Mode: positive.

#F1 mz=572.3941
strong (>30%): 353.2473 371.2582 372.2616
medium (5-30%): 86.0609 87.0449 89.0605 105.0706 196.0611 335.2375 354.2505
Small ions: 105.0706 C8H9+, 89.0605 C4H9O2+, 87.0449 C4H7O2+, 86.0609 C4H8NO+. Retention 16.0 min.

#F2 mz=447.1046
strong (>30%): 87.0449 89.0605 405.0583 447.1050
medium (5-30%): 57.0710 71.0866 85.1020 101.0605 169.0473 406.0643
Ion formula probably C23H20NaO8+. Retention 16.0 min.
Assigned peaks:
  57.0710: C4H9+
  71.0866: C5H11+
  87.0449: C4H7O2+
  89.0605: C4H9O2+
  101.0605: C5H9O2+
  169.0473: C6H10NaO4+
  405.0583: C20H14NaO8+ (C3H6 lost)
  447.1050: C23H20NaO8+ (precursor)

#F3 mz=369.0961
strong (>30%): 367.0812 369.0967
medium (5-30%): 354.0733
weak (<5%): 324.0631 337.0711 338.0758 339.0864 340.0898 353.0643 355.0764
Mass differences fit CH2O to 339.0864. Ranked ion formulas (unconfirmed): C20H17O7+ 0.88. The first would be C20H16O7 as [M+H]+. Assuming C20H17O7+: peaks explained: 339.0864 C19H15O6+, 337.0711 C19H13O6+. Retention 16.0 min.

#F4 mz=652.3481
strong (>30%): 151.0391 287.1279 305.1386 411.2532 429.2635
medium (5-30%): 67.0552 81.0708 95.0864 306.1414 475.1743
Small ions: 95.0864 C7H11+, 81.0708 C6H9+, 67.0552 C5H7+. Retention 16.1 min.

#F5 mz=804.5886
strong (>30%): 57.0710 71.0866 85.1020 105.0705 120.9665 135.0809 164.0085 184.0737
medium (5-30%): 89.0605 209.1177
Ion formula probably C45H84NNaO7P+. Another ion of the same compound would help confirm this. Retention 16.1 min.
Assigned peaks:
  57.0710: C4H9+
  71.0866: C5H11+
  85.1020: C6H13+
  105.0705: C8H9+
  135.0809: C9H11O+
  164.0085: C2H8NNaO4P+
  209.1177: C12H17O3+

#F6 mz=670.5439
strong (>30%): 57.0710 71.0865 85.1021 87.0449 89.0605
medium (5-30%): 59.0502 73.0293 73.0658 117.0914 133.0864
C35H76NO10+; most likely C35H72O10 as [M+NH4]+. No structure assigned. Retention 16.2 min.
Assigned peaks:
  57.0710: C4H9+
  59.0502: C3H7O+
  71.0865: C5H11+
  73.0293: C3H5O2+
  73.0658: C4H9O+
  85.1021: C6H13+
  87.0449: C4H7O2+
  117.0914: C6H13O2+
Possible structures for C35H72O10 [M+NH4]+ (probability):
  CCCCCCCCCCCCOCC(C)OCC(C)OCC(C)OCC(C)OCC(C)OCCOCCOCCOCCO 7%
  CCCCCCCCCCCCOCCOCCOCCOCCOCCOCCOCCOCCOCCOCCCCC 7%
  CCCCCCCCCCCCOCCOCCOCCOCCOC(C)COC(C)COC(C)COC(C)COC(C)CO 5%
  CCCCCCCCCCCCOCCOCCOCCOCCOCCOCCOCCOCCOCCOCC(C)CC 5%
  none of these 76%

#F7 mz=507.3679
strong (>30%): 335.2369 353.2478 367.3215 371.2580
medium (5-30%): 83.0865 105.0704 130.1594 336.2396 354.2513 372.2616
C30H51O6+; most likely C30H50O6 as [M+H]+. No structure assigned. Much of the strong signal is not assigned to this ion. Retention 16.3 min.

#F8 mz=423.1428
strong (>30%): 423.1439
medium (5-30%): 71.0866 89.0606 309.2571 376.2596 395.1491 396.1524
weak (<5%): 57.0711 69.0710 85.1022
Mass differences fit CO to 395.1491. Small ions: 89.0606 C4H9O2+, 85.1022 C6H13+. Retention 16.3 min.

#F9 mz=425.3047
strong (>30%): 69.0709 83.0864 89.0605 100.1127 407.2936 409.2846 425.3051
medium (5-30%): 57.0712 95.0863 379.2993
Ion formula probably C28H41O3+. May be an in-source fragment. Retention 16.3 min.
Assigned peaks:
  69.0709: C5H9+
  83.0864: C6H11+
  95.0863: C7H11+
  379.2993: C27H39O+ (CH2O2 lost)
  425.3051: C28H41O3+ (precursor)

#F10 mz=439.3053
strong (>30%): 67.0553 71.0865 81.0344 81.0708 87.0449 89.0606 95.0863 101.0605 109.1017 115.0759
Small ions: 115.0759 C6H11O2+, 109.1017 C8H13+, 101.0605 C5H9O2+, 95.0863 C7H11+, 89.0606 C4H9O2+, 87.0449 C4H7O2+, 81.0708 C6H9+, 81.0344 C5H5O+, 71.0865 C5H11+. Retention 16.3 min.

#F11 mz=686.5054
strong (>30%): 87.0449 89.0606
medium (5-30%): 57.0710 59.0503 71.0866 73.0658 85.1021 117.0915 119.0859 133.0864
C34H72NO12+; most likely C34H68O12 as [M+NH4]+. No structure assigned. Retention 16.3 min.
Assigned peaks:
  57.0710: C4H9+
  59.0503: C3H7O+
  71.0866: C5H11+
  73.0658: C4H9O+
  85.1021: C6H13+
  87.0449: C4H7O2+
  89.0606: C4H9O2+
  117.0915: C6H13O2+
  119.0859: C9H11+
  133.0864: C6H13O3+
Possible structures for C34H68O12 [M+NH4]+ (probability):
  CCCCCCCCCCCCOCCOCCOCCOCCOCCOCCOCCOCCOCCOCCOC(C)=O 43%
  CCCCCCCCCCCCOCCOCCOCCOCCOCCOCCOCCOCCOCCOCCC(=O)OC 4%
  none of these 53%

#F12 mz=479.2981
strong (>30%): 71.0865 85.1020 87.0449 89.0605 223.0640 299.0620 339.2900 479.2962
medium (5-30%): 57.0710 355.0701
Small ions: 89.0605 C4H9O2+, 87.0449 C4H7O2+, 85.1020 C6H13+, 71.0865 C5H11+. Retention 16.3 min.

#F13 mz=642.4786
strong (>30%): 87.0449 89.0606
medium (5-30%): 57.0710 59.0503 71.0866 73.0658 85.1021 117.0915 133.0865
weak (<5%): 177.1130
Small ions: 133.0865 C6H13O3+, 117.0915 C6H13O2+, 89.0606 C4H9O2+, 87.0449 C4H7O2+, 85.1021 C6H13+, 73.0658 C4H9O+. Ranked ion formulas (unconfirmed): C32H68NO11+ 0.18. Retention 16.4 min.

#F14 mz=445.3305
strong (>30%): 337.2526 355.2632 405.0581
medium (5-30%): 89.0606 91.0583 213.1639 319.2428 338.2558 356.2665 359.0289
Ion formula C28H45O4+; adduct and structure open. Much of the strong signal is not assigned to this ion. Retention 16.5 min.

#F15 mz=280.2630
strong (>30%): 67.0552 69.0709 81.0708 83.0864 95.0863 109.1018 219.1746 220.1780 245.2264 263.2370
A weak lead: FA 18:2 amide, C18H33NO, [M+H]+. Retention 16.5 min.
Assigned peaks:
  67.0552: C5H7+
  69.0709: C5H9+
  81.0708: C6H9+
  83.0864: C6H11+
  95.0863: C7H11+
  109.1018: C8H13+
  245.2264: C18H29+ (H2O + NH3 lost)
  263.2370: C18H31O+ (NH3 lost)

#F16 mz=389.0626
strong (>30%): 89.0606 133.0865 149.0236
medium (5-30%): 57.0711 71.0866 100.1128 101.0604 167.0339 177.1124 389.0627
Ranked ion formulas (unconfirmed): C18H17N2O4S2+ 0.50. The first would be C18H16N2O4S2 as [M+H]+. Assuming C18H17N2O4S2+: fragment formulas: 167.0339 C8H7O4+, 149.0236 C8H5O3+, 101.0604 C5H9O2+. Retention 16.6 min.

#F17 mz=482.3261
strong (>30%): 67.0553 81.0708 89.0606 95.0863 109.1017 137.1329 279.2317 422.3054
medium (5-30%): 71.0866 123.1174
Mass differences fit C2H4O2 to 422.3054. Small ions: 137.1329 C10H17+, 123.1174 C9H15+, 109.1017 C8H13+, 95.0863 C7H11+, 89.0606 C4H9O2+, 81.0708 C6H9+. Retention 16.6 min.

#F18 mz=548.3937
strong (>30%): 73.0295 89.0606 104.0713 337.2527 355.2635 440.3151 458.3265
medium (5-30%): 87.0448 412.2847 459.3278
Ion formula probably C32H54NO6+. Retention 16.6 min.
Assigned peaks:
  73.0295: C3H5O2+
  87.0448: C4H7O2+
  104.0713: C4H10NO2+
  355.2635: C24H35O2+
  412.2847: C23H40O6+•
  440.3151: C25H44O6+•
  458.3265: C28H44NO4+ (C4H10O2 lost)

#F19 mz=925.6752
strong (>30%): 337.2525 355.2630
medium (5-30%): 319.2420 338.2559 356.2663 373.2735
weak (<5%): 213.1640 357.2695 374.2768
Ion formula probably C56H93O10+. Retention 16.6 min.
Assigned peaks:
  213.1640: C16H21+
  319.2420: C24H31+
  337.2525: C24H33O+
  355.2630: C24H35O2+
  373.2735: C24H37O3+

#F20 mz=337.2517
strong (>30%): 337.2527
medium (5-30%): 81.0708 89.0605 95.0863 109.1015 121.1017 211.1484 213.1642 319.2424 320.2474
Ion formula probably C24H33O+. May be an in-source fragment. Retention 16.6 min.
Assigned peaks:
  81.0708: C6H9+
  95.0863: C7H11+
  109.1015: C8H13+
  121.1017: C9H13+
  211.1484: C16H19+
  213.1642: C16H21+
  319.2424: C24H31+ (H2O lost)
  337.2527: C24H33O+ (precursor)

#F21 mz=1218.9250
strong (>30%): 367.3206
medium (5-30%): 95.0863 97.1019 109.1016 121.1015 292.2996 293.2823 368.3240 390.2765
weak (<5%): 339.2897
Small ions: 121.1015 C9H13+, 109.1016 C8H13+, 97.1019 C7H13+, 95.0863 C7H11+. Retention 16.7 min.

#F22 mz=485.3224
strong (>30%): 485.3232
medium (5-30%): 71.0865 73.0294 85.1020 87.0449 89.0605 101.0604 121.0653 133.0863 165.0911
Small ions: 133.0863 C6H13O3+, 121.0653 C8H9O+, 101.0604 C5H9O2+, 89.0605 C4H9O2+, 87.0449 C4H7O2+, 85.1020 C6H13+, 73.0294 C3H5O2+, 71.0865 C5H11+. Ranked ion formulas (unconfirmed): C25H45N2O7+ 0.35. Retention 16.7 min.

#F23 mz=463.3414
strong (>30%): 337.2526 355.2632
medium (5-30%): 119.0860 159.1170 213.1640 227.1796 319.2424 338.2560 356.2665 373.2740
C28H47O5+; most likely C28H46O5 as [M+H]+. No structure assigned. Much of the strong signal is not assigned to this ion. Retention 16.7 min.

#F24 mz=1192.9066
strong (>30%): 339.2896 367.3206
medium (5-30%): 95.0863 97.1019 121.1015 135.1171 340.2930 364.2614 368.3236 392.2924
Small ions: 135.1171 C10H15+, 121.1015 C9H13+, 97.1019 C7H13+, 95.0863 C7H11+. Retention 16.7 min.

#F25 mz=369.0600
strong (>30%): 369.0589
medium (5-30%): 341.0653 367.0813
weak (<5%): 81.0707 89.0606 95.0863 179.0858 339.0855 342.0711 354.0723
Mass differences fit CO to 341.0653. Small ions: 95.0863 C7H11+, 89.0606 C4H9O2+, 81.0707 C6H9+. Retention 16.8 min.

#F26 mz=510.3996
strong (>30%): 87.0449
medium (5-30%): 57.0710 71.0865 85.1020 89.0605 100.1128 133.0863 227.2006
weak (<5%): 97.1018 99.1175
Ranked ion formulas (unconfirmed): C26H56NO8+ 0.62. Assuming C26H56NO8+: assigned ions: 227.2006 C14H27O2+, 133.0863 C6H13O3+, 99.1175 C7H15+, 89.0605 C4H9O2+, 87.0449 C4H7O2+, 85.1020 C6H13+, 71.0865 C5H11+, 57.0710 C4H9+. Retention 16.8 min.

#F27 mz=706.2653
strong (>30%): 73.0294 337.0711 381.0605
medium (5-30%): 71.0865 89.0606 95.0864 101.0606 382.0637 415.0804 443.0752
Small ions: 101.0606 C5H9O2+, 95.0864 C7H11+, 89.0606 C4H9O2+, 73.0294 C3H5O2+, 71.0865 C5H11+. Retention 16.8 min.

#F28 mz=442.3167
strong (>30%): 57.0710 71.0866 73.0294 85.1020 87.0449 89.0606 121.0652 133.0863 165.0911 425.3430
Ion formula probably C24H44NO6+. Retention 16.8 min.
Assigned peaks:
  57.0710: C4H9+
  71.0866: C5H11+
  73.0294: C3H5O2+
  85.1020: C6H13+
  87.0449: C4H7O2+
  121.0652: C8H9O+
  165.0911: C10H13O2+
Possible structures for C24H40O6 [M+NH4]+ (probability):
  CCCCCCCCc1ccc(OCCOCCOCCOCCCC(=O)O)cc1 7%
  CCCCCCCCCc1ccc(OCCOCCOCCOCCC(=O)O)cc1 4%
  none of these 89%

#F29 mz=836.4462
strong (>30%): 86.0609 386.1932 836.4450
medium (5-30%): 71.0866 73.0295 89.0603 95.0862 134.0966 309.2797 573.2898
Small ions: 134.0966 C9H12N+, 95.0862 C7H11+, 89.0603 C4H9O2+, 86.0609 C4H8NO+. Retention 16.9 min.

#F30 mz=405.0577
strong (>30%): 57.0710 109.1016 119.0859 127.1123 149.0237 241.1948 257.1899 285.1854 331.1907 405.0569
Small ions: 127.1123 C8H15O+, 119.0859 C9H11+, 109.1016 C8H13+. Retention 16.9 min.

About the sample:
Organism: Fusarium fujikuroi
Mass spectrometer: Q Exactive
Run details: treatment: conditioned medium of R. solanacearum ΔrmyA mutant (no ralsolamycin); material: culture extract; medium: low-nitrogen ICI medium (6 mM NH4NO3)
Data set: Fusarium
Repository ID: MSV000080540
